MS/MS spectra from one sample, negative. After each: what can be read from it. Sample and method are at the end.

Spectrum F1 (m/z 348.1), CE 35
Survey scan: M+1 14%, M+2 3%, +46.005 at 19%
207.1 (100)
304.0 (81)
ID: Tentative composition C16H18N3O4S-. This scan alone may not settle the call. Elutes at 2.4 min.

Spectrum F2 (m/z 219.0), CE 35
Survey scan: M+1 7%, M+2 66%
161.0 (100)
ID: Composition C8H5Cl2O3-; not identified further. This scan alone may not settle the call. Elutes at 2.3 min.

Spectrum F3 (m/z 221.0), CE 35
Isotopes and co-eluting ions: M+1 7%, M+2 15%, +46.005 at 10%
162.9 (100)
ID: Composition C8H5Cl2O3-; not identified further. The selected precursor is its M+2 isotope peak. Elutes at 2.3 min.

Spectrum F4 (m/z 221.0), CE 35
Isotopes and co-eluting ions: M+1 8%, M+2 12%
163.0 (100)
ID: Composition C8H5Cl2O3-; not identified further. The selected precursor is its M+2 isotope peak. Elutes at 2.4 min.

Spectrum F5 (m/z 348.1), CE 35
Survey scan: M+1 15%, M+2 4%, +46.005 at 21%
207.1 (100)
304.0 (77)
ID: [M-H]- of C16H19N3O4S; a weak lead is Ampicillin, CC1(C)SC2C(NC(=O)C(N)c3ccccc3)C(=O)N2C1C(=O)O or something close to it. This scan alone may not settle the call. Confidence 0.56. Elutes at 2.3 min.
Structure candidates for C16H19N3O4S [M-H]-, most likely first: 56% Ampicillin, CC1(C)SC2C(NC(=O)C(N)c3ccccc3)C(=O)N2C1C(=O)O; 6% CC1(C)SC2CN(NC(=O)Cc3ccccc3)C(=O)N2C1C(=O)O; 6% Penicillin T, CC1(C)SC2C(NC(=O)Cc3ccc(N)cc3)C(=O)N2C1C(=O)O; 4% cephradine, CC1=C(C(=O)O)N2C(=O)C(NC(=O)C(N)C3=CCC=CC3)C2SC1; 28% other

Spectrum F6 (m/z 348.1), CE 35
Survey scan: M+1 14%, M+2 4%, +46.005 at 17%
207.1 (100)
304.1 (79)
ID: [M-H]- of C16H19N3O4S; a weak lead is Ampicillin, CC1(C)SC2C(NC(=O)C(N)c3ccccc3)C(=O)N2C1C(=O)O or something close to it. This scan alone may not settle the call. Confidence 0.56. Elutes at 2.3 min.
Structure candidates for C16H19N3O4S [M-H]-, most likely first: 56% Ampicillin, CC1(C)SC2C(NC(=O)C(N)c3ccccc3)C(=O)N2C1C(=O)O; 6% CC1(C)SC2CN(NC(=O)Cc3ccccc3)C(=O)N2C1C(=O)O; 6% Penicillin T, CC1(C)SC2C(NC(=O)Cc3ccc(N)cc3)C(=O)N2C1C(=O)O; 4% cephradine, CC1=C(C(=O)O)N2C(=O)C(NC(=O)C(N)C3=CCC=CC3)C2SC1; 28% other

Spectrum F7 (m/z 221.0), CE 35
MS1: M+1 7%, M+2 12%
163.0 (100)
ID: Composition C8H5Cl2O3-; not identified further. The selected precursor is its M+2 isotope peak. Elutes at 2.3 min.

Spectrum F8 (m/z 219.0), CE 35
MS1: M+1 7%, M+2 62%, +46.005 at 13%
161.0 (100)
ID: Tentatively 2,4-Dichlorophenoxyacetic acid, O=C(O)COc1ccc(Cl)cc1Cl (C8H6Cl2O3, [M-H]-). Elutes at 2.2 min.

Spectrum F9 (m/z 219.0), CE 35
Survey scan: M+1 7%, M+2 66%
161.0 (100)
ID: Composition C8H5Cl2O3-; not identified further. Elutes at 2.4 min.

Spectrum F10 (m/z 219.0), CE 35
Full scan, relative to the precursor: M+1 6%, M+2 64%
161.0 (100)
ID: Tentative composition C8H5Cl2O3-. Elutes at 2.3 min.

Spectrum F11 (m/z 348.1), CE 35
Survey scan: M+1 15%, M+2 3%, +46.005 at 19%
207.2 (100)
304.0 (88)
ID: Tentative composition C16H18N3O4S-. This scan alone may not settle the call. Elutes at 2.3 min.

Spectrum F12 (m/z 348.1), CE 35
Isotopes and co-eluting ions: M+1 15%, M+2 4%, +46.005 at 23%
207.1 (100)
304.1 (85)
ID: Likely Ampicillin, CC1(C)SC2C(NC(=O)C(N)c3ccccc3)C(=O)N2C1C(=O)O or a close isomer (C16H19N3O4S, [M-H]-). This scan alone may not settle the call. Confidence 0.75. Elutes at 2.4 min.
Structure candidates for C16H19N3O4S [M-H]-, most likely first: 16% Ampicillin, CC1(C)SC2C(NC(=O)C(N)c3ccccc3)C(=O)N2C1C(=O)O; 3% Penicillin T, CC1(C)SC2C(NC(=O)Cc3ccc(N)cc3)C(=O)N2C1C(=O)O; 81% other

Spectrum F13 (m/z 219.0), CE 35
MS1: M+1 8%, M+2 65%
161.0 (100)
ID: Tentative composition C8H5Cl2O3-. This scan alone may not settle the call. Elutes at 2.3 min.

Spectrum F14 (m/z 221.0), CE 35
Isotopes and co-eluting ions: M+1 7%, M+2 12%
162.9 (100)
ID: Tentative composition C8H5Cl2O3-. The selected precursor is its M+2 isotope peak. Elutes at 2.3 min.

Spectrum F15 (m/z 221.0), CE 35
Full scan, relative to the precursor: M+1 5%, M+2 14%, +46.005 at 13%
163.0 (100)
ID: Composition C8H5Cl2O3-; not identified further. The selected precursor is its M+2 isotope peak. Elutes at 2.2 min.

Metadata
Listed for the study as a whole: Jatropha curcas, blank sample
Mass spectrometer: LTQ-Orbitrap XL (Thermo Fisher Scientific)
Sample metadata: organism: Jatropha curcas; dev stage: stage 1 (female flower-buds); tissue: fruit; isolate: KDRI2022_SE15_JC0001
Dataset: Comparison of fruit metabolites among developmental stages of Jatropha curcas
